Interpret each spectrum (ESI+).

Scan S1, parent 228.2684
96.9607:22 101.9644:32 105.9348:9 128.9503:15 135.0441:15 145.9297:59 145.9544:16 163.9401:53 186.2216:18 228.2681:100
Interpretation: Tentative composition C15H34N+. Some main peaks are unassigned, so the spectrum may be mixed. It comes off at 10.0 min.

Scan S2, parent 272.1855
107.0492:10[C7H7O+ (C7H19NO3 lost)] 109.1010:23[C8H13+ (C6H13NO4 lost)] 127.1118:19[C8H15O+ (C6H11NO3 lost)] 139.0752:8[C8H11O2+ (C6H15NO2 lost)] 149.1323:10[C11H17+ (C3H9NO4 lost)] 195.1378:100[C12H19O2+ (C2H7NO2 lost)] 211.0753:9 230.2110:15 255.1586:33[C14H23O4+ (NH3 lost)] 258.0523:9
Interpretation: C14H26NO4+; most likely C14H22O4 as [M+NH4]+. No structure assigned. It comes off at 10.3 min.

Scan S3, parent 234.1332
80.0413:5 111.0440:26[C6H7O2+ (C4H13NO3 lost)] 113.8599:5 116.0336:4 123.9297:5 155.0700:50[C8H11O3+ (C2H9NO2 lost)] 173.0807:57[C8H13O4+ (C2H7NO lost)] 189.0210:6 217.1064:100[C10H17O5+ (NH3 lost)]
Interpretation: Likely Lactone G (AA-DEG), O=C1CCCCC(=O)OCCOCCO1 (C10H16O5, [M+NH4]+). It comes off at 10.9 min.
Possible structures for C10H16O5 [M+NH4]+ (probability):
Lactone G (AA-DEG), O=C1CCCCC(=O)OCCOCCO1 84%
none of these 16%

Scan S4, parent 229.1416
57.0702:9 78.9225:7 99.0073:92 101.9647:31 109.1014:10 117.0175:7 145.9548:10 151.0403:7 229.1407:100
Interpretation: Fragments with one fitting formula: 99.0073 C4H3O3+, 57.0702 C4H9+. It comes off at 10.9 min.

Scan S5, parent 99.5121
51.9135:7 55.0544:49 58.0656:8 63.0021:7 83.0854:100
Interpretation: No annotation. It comes off at 12.5 min.

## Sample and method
The study covers: Aspergillaceae sp., Meruliaceae sp.
Acquired on: Q Exactive Plus
Material: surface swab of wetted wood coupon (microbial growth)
Extract: ethanol swab extract
Method: reverse phase LC-MS/MS, Q Exactive Plus
Title: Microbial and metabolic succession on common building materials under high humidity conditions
